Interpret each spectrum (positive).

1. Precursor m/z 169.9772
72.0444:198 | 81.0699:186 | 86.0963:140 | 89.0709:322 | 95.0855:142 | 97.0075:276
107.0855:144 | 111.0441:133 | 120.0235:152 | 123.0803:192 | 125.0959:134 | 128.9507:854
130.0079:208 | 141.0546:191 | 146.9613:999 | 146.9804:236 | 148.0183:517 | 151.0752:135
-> No confident match or formula. RT = 157 s

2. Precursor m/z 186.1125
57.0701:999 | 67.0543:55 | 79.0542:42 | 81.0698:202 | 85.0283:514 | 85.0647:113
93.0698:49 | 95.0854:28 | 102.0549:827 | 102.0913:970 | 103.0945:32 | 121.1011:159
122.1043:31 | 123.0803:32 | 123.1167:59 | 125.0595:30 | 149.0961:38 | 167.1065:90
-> Likely formula C9H15NO3 ([M+H]+, ion C9H16NO3+). RT = 158 s.
Structure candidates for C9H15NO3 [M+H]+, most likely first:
  CC(=O)CC(=O)NC(=O)CC(C)C (in silico): 7%
  2-methyl-N-(3-oxobutanoyl)butanamide, CCC(C)C(=O)NC(=O)CC(C)=O: 6%
  N-(3-oxobutanoyl)pentanamide, CCCCC(=O)NC(=O)CC(C)=O: 4%
  not listed: 83%
Peaks:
  102.0913 C5H12NO+ (loss of C4H4O2)
  102.0549 C4H8NO2+ (loss of C5H8O)
  93.0698 C7H9+ (loss of C2H7NO3)
  85.0647 C5H9O+
  85.0283 C4H5O2+
  81.0698 C6H9+
  79.0542 C6H7+
  67.0543 C5H7+
  57.0701 C4H9+

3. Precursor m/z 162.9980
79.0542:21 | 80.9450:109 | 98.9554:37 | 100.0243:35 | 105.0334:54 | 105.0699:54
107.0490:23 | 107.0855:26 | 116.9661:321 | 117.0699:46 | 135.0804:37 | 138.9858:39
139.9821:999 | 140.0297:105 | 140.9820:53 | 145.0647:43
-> Reads as inorganic or metal-containing ion. This scan alone may not settle the call. RT = 158 s

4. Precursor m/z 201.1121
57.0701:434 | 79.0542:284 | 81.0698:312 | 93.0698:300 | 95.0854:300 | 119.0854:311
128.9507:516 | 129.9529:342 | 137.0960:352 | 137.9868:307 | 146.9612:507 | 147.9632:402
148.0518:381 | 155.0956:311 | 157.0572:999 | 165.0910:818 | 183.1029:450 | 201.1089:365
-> Likely formula C10H16O4 ([M+H]+, ion C10H17O4+). RT = 159 s

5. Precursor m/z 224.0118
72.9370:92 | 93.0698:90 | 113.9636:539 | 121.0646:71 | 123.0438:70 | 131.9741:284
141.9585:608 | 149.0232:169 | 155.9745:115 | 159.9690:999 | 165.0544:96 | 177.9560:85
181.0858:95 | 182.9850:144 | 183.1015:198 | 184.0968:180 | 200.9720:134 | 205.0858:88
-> Reads as iron adduct ion (FeC7H10N3O2+). RT = 163 s

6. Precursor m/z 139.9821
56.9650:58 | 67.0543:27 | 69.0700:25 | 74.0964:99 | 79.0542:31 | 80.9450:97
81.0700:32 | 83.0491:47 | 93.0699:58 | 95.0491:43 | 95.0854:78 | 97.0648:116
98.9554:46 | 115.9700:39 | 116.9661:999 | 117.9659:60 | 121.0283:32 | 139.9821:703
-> Not annotated. RT = 166 s

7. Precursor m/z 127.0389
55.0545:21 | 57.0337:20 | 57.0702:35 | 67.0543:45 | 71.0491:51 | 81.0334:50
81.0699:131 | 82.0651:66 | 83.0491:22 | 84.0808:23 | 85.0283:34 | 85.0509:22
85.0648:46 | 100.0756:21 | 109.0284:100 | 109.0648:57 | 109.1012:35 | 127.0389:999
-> Losses from the precursor: H2O to 109.0284, C2H2O to 85.0283, CO2 to 83.0491, CH2O2 to 81.0334. Small ions: 109.0284 C6H5O2+, 85.0283 C4H5O2+, 83.0491 C5H7O+, 81.0334 C5H5O+, 71.0491 C4H7O+, 67.0543 C5H7+, 57.0337 C3H5O+, 55.0545 C4H7+. RT = 167 s

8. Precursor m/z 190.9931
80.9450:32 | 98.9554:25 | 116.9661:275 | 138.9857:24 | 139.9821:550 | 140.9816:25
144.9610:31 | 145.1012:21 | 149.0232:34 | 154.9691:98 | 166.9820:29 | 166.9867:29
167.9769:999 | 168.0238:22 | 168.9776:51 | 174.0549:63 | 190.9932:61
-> Reads as inorganic or metal-containing ion. RT = 168 s

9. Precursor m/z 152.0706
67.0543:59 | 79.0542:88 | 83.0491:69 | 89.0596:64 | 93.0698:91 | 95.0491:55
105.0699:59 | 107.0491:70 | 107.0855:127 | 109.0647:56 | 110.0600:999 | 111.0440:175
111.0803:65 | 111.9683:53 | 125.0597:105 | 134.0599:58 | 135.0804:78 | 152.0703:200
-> Likely formula C8H9NO2 ([M+H]+, ion C8H10NO2+). RT = 168 s.
Structure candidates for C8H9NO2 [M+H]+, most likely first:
  Acetaminophen, CC(=O)Nc1ccc(O)cc1: 34%
  2-Acetamidophenol, CC(=O)Nc1ccccc1O: 14%
  3-Acetamidophenol, CC(=O)Nc1cccc(O)c1: 8%
  not listed: 44%
Peaks:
  152.0703 precursor
  134.0599 C8H8NO+ (loss of H2O)
  125.0597 C7H9O2+ (loss of HCN)
  111.0440 C6H7O2+ (loss of C2H3N)
  110.0600 C6H8NO+ (loss of C2H2O)
  109.0647 C7H9O+ (loss of HNCO)
  107.0491 C7H7O+ (loss of CH3NO)
  95.0491 C6H7O+ (loss of C2H3NO)
  93.0698 C7H9+ (loss of CHNO2)
  83.0491 C5H7O+ (loss of C3H3NO)
  79.0542 C6H7+ (loss of C2H3NO2)
  67.0543 C5H7+ (loss of C3H3NO2)

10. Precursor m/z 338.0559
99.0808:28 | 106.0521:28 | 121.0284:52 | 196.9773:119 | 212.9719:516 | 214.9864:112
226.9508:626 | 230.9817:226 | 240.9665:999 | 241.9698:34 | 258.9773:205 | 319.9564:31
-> Reads as inorganic or metal-containing ion. RT = 168 s

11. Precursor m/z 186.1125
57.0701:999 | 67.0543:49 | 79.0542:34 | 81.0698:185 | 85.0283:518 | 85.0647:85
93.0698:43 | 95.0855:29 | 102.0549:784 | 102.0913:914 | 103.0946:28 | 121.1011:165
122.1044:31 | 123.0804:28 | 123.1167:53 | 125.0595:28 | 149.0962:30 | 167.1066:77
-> Likely formula C9H15NO3 ([M+H]+, ion C9H16NO3+). RT = 168 s.
Structure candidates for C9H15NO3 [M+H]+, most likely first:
  CC(=O)CC(=O)NC(=O)CC(C)C (in silico): 7%
  2-methyl-N-(3-oxobutanoyl)butanamide, CCC(C)C(=O)NC(=O)CC(C)=O: 6%
  N-(3-oxobutanoyl)pentanamide, CCCCC(=O)NC(=O)CC(C)=O: 4%
  not listed: 83%
Peaks:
  102.0913 C5H12NO+ (loss of C4H4O2)
  102.0549 C4H8NO2+ (loss of C5H8O)
  93.0698 C7H9+ (loss of C2H7NO3)
  85.0647 C5H9O+
  85.0283 C4H5O2+
  81.0698 C6H9+
  67.0543 C5H7+
  57.0701 C4H9+

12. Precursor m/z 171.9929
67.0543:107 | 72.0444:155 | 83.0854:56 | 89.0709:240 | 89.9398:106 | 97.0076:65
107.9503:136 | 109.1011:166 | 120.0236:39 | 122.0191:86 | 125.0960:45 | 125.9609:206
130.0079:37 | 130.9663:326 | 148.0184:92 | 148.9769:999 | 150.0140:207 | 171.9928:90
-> Reads as inorganic or metal-containing ion. RT = 168 s

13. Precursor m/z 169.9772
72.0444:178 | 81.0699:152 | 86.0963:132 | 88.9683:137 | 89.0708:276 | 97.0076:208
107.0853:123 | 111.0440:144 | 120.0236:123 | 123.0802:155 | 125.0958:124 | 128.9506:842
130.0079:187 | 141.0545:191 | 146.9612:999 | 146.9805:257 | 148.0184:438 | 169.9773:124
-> Unknown. RT = 169 s

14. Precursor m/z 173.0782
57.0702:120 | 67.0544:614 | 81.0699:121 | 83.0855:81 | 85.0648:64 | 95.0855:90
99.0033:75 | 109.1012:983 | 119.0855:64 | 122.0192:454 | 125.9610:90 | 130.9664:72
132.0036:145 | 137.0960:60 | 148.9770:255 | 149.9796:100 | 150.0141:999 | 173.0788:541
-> Tentative composition C6H14NaO4+. This spectrum alone may not be enough to confirm it. Some main peaks are unassigned, so the spectrum may be mixed. RT = 169 s

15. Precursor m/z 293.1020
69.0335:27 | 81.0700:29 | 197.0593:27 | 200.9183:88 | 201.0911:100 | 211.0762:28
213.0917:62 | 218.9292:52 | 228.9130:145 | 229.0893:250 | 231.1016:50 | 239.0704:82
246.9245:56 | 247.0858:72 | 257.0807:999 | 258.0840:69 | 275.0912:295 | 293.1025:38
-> [M+H]+ of C15H16O6, probably Altenuene, COc1cc(O)c2c(c1)C1=CC(O)C(O)CC1(C)OC2=O. RT = 170 s.
Structure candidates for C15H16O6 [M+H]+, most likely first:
  Altenuene, COc1cc(O)c2c(c1)C1=CC(O)C(O)CC1(C)OC2=O: 80%
  not listed: 20%
Peaks:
  293.1025 precursor
  275.0912 C15H15O5+ (loss of H2O)
  257.0807 C15H13O4+ (loss of 2 H2O)
  239.0704 C15H11O3+ (loss of 3 H2O)
  231.1016 C14H15O3+ (loss of CH2O3)
  213.0917 C14H13O2+ (loss of CH4O4)
  201.0911 C13H13O2+ (loss of C2H4O4)

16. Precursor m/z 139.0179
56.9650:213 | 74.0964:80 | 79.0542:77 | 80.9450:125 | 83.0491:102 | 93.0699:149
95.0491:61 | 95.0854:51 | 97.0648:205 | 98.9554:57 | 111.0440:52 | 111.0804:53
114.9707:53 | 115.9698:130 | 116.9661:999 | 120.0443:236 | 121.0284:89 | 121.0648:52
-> No confident match or formula. RT = 171 s

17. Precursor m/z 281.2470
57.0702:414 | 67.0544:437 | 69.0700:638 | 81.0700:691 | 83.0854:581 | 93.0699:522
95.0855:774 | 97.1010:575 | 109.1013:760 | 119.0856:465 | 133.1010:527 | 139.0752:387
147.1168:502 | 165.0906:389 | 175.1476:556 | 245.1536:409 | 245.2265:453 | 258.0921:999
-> Composition C18H33O2+; not identified further. RT = 172 s.
Peaks:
  245.2265 C18H29+ (loss of 2 H2O)
  147.1168 C11H15+
  139.0752 C8H11O2+
  133.1010 C10H13+
  119.0856 C9H11+
  109.1013 C8H13+
  97.1010 C7H13+
  95.0855 C7H11+
  93.0699 C7H9+
  83.0854 C6H11+
  81.0700 C6H9+
  69.0700 C5H9+
  67.0544 C5H7+
  57.0702 C4H9+

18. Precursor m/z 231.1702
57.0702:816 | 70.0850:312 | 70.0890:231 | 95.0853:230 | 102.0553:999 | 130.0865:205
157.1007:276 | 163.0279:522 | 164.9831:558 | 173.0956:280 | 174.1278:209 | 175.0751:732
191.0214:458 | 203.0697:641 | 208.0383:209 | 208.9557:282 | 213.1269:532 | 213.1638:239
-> Tentative composition C11H23N2O3+. RT = 173 s

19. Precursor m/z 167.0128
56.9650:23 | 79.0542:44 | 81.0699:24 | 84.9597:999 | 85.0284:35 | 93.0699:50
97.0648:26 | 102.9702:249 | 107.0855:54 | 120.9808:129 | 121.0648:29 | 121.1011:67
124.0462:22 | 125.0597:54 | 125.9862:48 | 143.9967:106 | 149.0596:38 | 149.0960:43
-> Reads as inorganic or metal-containing ion. RT = 173 s

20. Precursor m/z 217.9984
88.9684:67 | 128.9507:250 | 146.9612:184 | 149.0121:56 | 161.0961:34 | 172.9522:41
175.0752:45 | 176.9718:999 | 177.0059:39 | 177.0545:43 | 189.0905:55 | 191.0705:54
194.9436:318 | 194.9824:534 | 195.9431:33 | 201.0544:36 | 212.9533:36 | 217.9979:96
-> Reads as inorganic or metal-containing ion. RT = 174 s

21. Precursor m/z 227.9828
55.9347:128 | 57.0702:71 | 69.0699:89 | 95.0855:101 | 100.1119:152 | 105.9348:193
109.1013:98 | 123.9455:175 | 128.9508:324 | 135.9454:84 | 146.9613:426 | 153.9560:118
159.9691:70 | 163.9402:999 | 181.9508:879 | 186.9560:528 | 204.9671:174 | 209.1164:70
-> Reads as inorganic or metal-containing ion. RT = 174 s

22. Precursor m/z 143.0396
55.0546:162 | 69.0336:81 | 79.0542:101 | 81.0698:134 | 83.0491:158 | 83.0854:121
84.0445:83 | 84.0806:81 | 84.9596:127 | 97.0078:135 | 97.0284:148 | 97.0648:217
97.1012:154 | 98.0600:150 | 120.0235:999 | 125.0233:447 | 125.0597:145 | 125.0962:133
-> Small ions: 98.0600 C5H8NO+, 97.0648 C6H9O+, 84.0445 C4H6NO+, 83.0491 C5H7O+, 81.0698 C6H9+, 79.0542 C6H7+, 69.0336 C4H5O+. RT = 176 s

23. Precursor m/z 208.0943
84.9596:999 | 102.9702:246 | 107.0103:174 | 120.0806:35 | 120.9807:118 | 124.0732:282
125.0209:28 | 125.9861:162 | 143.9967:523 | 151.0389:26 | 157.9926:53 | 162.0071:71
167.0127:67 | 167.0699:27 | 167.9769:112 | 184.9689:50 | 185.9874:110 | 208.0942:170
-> Tentative composition C9H15NNaO3+. This ion alone may not settle the call. Some main peaks are unassigned, so the spectrum may be mixed. RT = 176 s

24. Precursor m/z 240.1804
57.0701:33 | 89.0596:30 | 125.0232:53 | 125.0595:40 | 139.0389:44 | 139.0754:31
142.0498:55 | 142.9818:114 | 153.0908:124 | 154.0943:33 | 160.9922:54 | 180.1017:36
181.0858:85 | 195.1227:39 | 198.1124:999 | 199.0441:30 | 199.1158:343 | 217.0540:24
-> Tentative composition C10H26NO5+. This scan alone may not settle the call. Some main peaks are unassigned, so the spectrum may be mixed. RT = 176 s

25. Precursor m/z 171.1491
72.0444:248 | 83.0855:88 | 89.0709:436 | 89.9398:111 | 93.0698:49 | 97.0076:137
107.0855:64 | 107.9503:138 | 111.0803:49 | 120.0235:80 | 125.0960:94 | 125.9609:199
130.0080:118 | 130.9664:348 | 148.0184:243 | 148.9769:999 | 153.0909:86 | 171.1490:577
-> Tentative composition C9H19N2O+. Some main peaks are unassigned, so the spectrum may be mixed. RT = 177 s

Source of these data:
MS platform: Q Exactive
Method: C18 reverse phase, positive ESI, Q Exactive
Run type: blank
Dataset: Chemical and Genetic Fungal Diversity
